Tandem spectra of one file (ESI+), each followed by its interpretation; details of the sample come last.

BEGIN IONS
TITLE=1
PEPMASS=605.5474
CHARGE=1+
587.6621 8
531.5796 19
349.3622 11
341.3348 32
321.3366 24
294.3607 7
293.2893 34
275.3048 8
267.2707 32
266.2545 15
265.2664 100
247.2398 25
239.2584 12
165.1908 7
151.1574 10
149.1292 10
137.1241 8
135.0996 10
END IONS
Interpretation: Tentative composition C39H73O4+. Retention time: 4373 s.

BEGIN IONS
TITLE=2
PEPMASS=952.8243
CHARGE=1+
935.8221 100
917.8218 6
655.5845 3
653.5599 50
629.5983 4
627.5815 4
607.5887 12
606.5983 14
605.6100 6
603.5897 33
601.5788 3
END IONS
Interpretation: Tentative composition C61H110NO6+. (p = 0.75). Retention time: 4312 s.
Peaks:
- 606.5983 C43H76N+
- 629.5983 C46H77+
- 935.8221 C61H109NO5+•

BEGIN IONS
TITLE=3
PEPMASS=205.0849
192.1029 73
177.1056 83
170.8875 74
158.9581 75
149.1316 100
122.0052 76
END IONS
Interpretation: Tentative composition C12H13O3+. Retention time: 4371 s.

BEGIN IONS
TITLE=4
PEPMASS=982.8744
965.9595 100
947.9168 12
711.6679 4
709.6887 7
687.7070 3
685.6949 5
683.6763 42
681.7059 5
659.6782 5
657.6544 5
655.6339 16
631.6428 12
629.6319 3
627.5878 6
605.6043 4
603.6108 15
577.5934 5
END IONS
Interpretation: Tentative composition C63H116NO6+. This scan alone may not settle the call. Much of the strong signal is not assigned to this ion. Retention time: 4381 s.

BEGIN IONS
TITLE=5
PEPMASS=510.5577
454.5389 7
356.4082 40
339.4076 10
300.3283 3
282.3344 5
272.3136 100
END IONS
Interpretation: Composition C34H72NO+; not identified further. This scan alone may not settle the call. Much of the strong signal is not assigned to this ion. Retention time: 4334 s.

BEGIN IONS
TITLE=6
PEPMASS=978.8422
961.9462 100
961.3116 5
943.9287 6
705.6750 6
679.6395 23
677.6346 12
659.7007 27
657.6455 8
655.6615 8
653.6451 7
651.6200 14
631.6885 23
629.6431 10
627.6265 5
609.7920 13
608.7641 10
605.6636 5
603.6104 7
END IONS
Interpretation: Tentative composition C63H112NO6+. Retention time: 4331 s.

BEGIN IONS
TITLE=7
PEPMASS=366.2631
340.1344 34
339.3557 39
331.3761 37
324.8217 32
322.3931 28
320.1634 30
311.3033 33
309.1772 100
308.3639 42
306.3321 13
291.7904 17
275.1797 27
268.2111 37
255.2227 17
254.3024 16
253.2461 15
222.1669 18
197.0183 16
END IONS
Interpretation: Tentative composition C21H36NO4+. This scan alone may not settle the call. Retention time: 4378 s.

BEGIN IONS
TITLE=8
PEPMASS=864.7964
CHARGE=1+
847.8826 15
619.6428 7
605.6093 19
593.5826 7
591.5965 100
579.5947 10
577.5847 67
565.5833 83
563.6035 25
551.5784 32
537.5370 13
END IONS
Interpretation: Tentative composition C54H106NO6+. This scan alone may not settle the call. Retention time: 4343 s.

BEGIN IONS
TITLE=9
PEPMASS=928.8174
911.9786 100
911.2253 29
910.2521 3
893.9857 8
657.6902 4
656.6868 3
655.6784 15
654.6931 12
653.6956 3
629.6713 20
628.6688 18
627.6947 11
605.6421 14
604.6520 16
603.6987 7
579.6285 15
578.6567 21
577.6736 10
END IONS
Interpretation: Tentative composition C59H108NO6+. The selected precursor is its M+2 isotope peak. Retention time: 4314 s.

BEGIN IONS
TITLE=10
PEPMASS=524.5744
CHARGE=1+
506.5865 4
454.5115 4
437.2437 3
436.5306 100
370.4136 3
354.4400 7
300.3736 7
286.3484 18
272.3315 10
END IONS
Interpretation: Composition C35H74NO+; not identified further. This scan alone may not settle the call. Much of the strong signal is not assigned to this ion. Retention time: 4363 s.

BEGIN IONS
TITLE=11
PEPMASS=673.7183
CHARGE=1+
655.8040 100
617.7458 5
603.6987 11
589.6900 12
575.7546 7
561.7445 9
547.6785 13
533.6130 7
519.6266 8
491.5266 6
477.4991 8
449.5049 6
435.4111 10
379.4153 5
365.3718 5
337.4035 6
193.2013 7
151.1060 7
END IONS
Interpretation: Reads as inorganic or metal-containing ion. (p = 0.65). Retention time: 4347 s.

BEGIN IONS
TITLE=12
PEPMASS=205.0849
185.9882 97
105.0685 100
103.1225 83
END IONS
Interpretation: Tentative composition C12H13O3+. This scan alone may not settle the call. Retention time: 4301 s.

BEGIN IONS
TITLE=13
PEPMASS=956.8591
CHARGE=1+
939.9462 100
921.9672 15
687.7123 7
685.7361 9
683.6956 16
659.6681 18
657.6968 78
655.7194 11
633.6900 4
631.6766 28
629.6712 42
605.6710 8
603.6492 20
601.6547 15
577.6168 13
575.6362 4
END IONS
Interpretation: Tentative composition C61H114NO6+. Retention time: 4375 s.

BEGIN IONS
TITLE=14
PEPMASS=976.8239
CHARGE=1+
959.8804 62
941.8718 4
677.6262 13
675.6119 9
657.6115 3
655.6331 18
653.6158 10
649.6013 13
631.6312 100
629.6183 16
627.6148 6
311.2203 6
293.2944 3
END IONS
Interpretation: Composition C63H110NO6+; not identified further. This scan alone may not settle the call. Retention time: 4312 s.

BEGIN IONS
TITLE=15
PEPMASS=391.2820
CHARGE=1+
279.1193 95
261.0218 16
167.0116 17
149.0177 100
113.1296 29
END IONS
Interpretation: Tentative composition C24H39O4+. This scan alone may not settle the call. Much of the strong signal is not assigned to this ion. Retention time: 4353 s.

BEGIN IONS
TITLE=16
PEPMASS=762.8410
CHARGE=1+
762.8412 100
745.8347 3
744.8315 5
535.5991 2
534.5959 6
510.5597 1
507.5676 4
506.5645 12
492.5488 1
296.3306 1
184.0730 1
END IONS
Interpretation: [M]+ of C52H108NO; a weak lead is hexadecyl-hydroxy-dioctadecylazanium, CCCCCCCCCCCCCCCCCC[N+](O)(CCCCCCCCCCCCCCCC)CCCCCCCCCCCCCCCCCC or something close to it. (p = 0.69). Retention time: 4375 s.
Peaks:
- 296.3306 C20H42N+
- 492.5488 C34H70N+
- 506.5645 C35H72N+
- 510.5597 C34H72NO+
- 534.5959 C37H76N+
- 744.8315 C52H106N+
- 762.8412 precursor
Possible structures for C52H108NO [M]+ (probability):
- hexadecyl-hydroxy-dioctadecylazanium, CCCCCCCCCCCCCCCCCC[N+](O)(CCCCCCCCCCCCCCCC)CCCCCCCCCCCCCCCCCC: 69%
- not listed: 31%

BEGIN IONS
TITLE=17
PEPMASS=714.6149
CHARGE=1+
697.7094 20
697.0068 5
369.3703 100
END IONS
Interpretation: Likely the lipid CE 22:6 (C49H76O2, [M+NH4]+). This scan alone may not settle the call. (p = 0.72). Retention time: 4346 s.
Peaks:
- 369.3703 C24H49O2+

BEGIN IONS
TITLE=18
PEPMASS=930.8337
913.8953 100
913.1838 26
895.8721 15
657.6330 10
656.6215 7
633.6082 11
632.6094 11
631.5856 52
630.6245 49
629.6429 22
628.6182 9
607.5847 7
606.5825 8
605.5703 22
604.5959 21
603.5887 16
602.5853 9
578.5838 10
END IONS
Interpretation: Tentative composition C59H110NO6+. The selected precursor is its M+2 isotope peak. Retention time: 4341 s.

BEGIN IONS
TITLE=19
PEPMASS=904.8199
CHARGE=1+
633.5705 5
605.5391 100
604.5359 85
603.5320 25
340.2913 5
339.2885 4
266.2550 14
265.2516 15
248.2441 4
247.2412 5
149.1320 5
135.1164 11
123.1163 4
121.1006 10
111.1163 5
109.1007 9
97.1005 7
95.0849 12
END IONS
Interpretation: By mass alone: 149.1320 C11H17+, 135.1164 C10H15+, 121.1006 C9H13+, 109.1007 C8H13+, 97.1005 C7H13+, 95.0849 C7H11+. Formula: undetermined. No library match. Retention time: 4327 s.

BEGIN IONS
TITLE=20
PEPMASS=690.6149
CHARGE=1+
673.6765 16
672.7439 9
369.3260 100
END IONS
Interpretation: Tentative composition C47H80NO2+. This scan alone may not settle the call. Much of the strong signal is not assigned to this ion. Retention time: 4368 s.

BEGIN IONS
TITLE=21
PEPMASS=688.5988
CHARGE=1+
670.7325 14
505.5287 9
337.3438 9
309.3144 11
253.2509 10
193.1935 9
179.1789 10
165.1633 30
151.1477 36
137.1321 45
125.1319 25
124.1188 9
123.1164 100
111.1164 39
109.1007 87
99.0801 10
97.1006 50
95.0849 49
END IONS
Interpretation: Tentative composition C47H78NO2+. (p = 0.51). Retention time: 4336 s.
Peaks:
- 95.0849 C7H11+
- 97.1006 C7H13+
- 99.0801 C6H11O+
- 109.1007 C8H13+
- 111.1164 C8H15+
- 123.1164 C9H15+
- 125.1319 C9H17+
- 137.1321 C10H17+
- 151.1477 C11H19+
- 165.1633 C12H21+
- 179.1789 C13H23+
- 193.1935 C14H25+
- 253.2509 C17H33O+
- 309.3144 C21H41O+
- 337.3438 C23H45O+

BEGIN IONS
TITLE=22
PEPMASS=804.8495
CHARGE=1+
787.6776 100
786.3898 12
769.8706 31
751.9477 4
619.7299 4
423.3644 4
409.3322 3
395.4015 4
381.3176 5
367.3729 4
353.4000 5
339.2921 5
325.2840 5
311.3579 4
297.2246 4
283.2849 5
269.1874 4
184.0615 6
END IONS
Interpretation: Tentative composition C54H110NO2+. This scan alone may not settle the call. Much of the strong signal is not assigned to this ion. Retention time: 4348 s.

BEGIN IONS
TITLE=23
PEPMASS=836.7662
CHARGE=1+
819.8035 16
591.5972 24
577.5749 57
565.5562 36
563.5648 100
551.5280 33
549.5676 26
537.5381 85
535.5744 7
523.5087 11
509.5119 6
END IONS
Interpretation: Tentative composition C52H102NO6+. Retention time: 4302 s.

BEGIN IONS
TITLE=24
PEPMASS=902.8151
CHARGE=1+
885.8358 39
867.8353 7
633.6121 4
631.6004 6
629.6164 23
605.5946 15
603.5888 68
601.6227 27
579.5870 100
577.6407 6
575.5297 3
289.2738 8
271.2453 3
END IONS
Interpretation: C57H108NO6+; most likely C57H104O6 as [M+NH4]+. No structure assigned. Retention time: 4357 s.

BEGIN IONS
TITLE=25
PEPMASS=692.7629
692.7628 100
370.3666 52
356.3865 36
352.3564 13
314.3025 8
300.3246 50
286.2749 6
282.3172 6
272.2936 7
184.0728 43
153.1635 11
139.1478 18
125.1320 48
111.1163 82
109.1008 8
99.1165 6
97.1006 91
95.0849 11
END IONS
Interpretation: Reads as inorganic or metal-containing ion. This scan alone may not settle the call. (p = 0.78). Retention time: 4317 s.

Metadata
Species: Homo sapiens
Mass spectrometer: LTQ Orbitrap Velos
Preparation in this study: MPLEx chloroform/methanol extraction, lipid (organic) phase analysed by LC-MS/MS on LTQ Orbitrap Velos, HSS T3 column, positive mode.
Extract: MPLEx chloroform phase (lipids)
Material: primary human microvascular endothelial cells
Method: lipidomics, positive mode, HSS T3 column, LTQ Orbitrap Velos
Treatment: icMERS-CoV infection
Time: 0 h
Study: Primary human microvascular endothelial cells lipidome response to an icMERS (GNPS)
Tags: omics, lipidomics, MERS-CoV
